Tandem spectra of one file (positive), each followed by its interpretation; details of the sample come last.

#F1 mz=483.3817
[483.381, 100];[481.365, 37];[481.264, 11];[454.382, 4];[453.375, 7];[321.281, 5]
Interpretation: Best ion formula, uncertain: C30H52NaO3+. This scan alone may not settle the call. Retention time: 8.1 min.

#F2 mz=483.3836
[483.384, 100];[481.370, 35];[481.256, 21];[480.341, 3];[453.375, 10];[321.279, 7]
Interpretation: Best ion formula, uncertain: C30H52NaO3+. This scan alone may not settle the call. Retention time: 8.1 min.

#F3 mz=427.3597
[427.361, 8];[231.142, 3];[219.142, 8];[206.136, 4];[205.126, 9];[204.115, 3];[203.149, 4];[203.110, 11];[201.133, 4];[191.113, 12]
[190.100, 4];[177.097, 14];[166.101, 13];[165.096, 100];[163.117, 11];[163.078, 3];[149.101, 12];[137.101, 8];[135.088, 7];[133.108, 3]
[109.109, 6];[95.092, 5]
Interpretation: Best ion formula, uncertain: C29H47O2+. This scan alone may not settle the call. Some main peaks are unassigned, so the spectrum may be mixed. Retention time: 8.3 min.

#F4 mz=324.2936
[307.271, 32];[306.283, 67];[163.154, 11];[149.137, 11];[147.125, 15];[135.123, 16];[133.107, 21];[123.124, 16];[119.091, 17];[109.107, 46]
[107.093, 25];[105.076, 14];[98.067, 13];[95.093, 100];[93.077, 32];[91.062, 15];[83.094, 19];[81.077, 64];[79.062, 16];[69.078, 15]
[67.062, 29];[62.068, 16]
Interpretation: Best ion formula, uncertain: C20H38NO2+. This scan alone may not settle the call. Retention time: 7.3 min.

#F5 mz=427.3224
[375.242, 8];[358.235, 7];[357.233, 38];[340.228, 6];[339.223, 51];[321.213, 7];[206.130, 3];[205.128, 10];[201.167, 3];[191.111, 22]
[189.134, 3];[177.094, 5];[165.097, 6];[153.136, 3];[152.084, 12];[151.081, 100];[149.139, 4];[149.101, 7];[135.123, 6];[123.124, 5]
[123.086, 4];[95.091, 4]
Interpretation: Best ion formula, uncertain: C28H43O3+. Some main peaks are unassigned, so the spectrum may be mixed. Retention time: 7.2 min.

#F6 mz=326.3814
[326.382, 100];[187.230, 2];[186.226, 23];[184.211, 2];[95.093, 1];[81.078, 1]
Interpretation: Best ion formula, uncertain: C22H48N+. This scan alone may not settle the call. Retention time: 7.4 min.

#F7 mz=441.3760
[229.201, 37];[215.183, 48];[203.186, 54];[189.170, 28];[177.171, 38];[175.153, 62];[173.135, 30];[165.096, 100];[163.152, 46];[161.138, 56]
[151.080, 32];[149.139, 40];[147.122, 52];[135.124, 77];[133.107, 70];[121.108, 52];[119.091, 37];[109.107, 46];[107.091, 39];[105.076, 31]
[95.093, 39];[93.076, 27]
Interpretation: Tentatively Soyaspongenol C, CC1(C)C=CC2(C)CCC3(C)C(=CCC4C5(C)CCC(O)C(C)(CO)C5CCC43C)C2C1 (C30H48O2, [M+H]+). Some main peaks are unassigned, so the spectrum may be mixed. Retention time: 7.6 min.

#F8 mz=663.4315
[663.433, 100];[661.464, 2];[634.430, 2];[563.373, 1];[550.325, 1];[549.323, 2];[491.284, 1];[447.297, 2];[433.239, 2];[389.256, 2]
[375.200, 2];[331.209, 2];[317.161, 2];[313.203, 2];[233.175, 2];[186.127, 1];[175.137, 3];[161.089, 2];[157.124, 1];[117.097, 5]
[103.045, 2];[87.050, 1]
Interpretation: No confident formula. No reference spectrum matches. Retention time: 8.1 min.

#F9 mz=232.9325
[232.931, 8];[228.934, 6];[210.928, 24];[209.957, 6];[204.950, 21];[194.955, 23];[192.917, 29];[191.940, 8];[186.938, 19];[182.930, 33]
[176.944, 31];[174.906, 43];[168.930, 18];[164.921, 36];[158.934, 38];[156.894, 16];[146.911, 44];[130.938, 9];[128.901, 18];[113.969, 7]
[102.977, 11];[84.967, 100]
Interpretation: Likely inorganic or metal-containing ion. Retention time: 12.4 min.

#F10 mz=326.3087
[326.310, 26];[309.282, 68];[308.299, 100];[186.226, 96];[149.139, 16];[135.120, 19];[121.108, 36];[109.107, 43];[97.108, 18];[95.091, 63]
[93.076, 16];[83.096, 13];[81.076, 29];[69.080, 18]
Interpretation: Best ion formula, uncertain: C20H40NO2+. Retention time: 7.6 min.

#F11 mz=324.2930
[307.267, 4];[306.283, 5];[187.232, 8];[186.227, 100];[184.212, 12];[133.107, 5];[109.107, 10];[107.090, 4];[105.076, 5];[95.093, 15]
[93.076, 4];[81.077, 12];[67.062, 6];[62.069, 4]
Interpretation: Composition C20H38NO2+; not identified further. Some main peaks are unassigned, so the spectrum may be mixed. Retention time: 7.3 min.

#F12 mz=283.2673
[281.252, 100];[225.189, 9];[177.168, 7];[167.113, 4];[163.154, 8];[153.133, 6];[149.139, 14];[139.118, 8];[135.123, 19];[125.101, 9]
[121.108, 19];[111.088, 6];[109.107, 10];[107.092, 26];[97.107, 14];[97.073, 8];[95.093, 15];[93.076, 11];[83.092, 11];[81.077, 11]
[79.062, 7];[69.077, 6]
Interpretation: Best ion formula, uncertain: C18H35O2+. Some main peaks are unassigned, so the spectrum may be mixed. Retention time: 7.2 min.

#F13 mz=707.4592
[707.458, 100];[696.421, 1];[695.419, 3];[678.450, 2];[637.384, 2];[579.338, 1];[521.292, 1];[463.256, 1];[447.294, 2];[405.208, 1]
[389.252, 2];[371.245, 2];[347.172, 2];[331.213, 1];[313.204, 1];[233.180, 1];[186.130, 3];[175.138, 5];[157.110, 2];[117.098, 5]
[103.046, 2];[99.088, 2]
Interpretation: Best ion formula, uncertain: C34H68NaO13+. This scan alone may not settle the call. Retention time: 8.1 min.

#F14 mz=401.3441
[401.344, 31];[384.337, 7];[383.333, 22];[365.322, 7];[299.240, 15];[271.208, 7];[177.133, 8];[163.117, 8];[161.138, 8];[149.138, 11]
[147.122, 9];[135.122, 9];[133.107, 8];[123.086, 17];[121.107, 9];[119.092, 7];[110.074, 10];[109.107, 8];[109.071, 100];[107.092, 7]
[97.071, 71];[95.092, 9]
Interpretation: Likely formula C27H44O2 ([M+H]+, ion C27H45O2+). Some main peaks are unassigned, so the spectrum may be mixed. Retention time: 8.2 min.

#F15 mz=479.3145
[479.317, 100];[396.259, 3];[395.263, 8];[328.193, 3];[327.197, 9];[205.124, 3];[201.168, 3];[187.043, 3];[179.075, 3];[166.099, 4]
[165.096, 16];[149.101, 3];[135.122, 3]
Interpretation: Likely formula C29H44O4 ([M+Na]+, ion C29H44NaO4+). Retention time: 7.6 min.

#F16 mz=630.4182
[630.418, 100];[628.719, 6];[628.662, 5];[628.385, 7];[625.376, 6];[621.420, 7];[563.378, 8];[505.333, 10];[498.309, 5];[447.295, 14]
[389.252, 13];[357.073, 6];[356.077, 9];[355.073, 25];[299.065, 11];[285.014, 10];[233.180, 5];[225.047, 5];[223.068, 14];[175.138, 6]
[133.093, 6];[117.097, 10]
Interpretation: Likely siloxane background ion. This scan alone may not settle the call. Retention time: 9.0 min.

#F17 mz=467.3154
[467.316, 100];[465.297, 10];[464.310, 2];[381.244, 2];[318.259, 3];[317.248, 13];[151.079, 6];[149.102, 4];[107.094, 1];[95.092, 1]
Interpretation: Best ion formula, uncertain: C28H44NaO4+. This scan alone may not settle the call. Retention time: 7.2 min.

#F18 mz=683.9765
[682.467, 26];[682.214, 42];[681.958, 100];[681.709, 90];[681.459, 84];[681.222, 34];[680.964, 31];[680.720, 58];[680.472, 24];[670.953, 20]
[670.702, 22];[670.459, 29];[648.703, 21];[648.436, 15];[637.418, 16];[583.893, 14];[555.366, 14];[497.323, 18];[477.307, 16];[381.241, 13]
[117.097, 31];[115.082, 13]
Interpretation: No confident formula. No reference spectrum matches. Retention time: 12.2 min.

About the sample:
Organism or sample type: Mus musculus
Acquired on: impact
Sample metadata: method: LC-MS C18 positive ESI, maXis Impact; health: Chagas disease (infected); extract: 50% methanol; material: feces; infection phase: post; time: day 14 post-infection; treatment: Trypanosoma cruzi infection (CL+Luc); latitude and longitude as deposited: 32.84 N, 117.26 W
Keywords: Chagas, fecal, Trypanosoma cruzi
MassIVE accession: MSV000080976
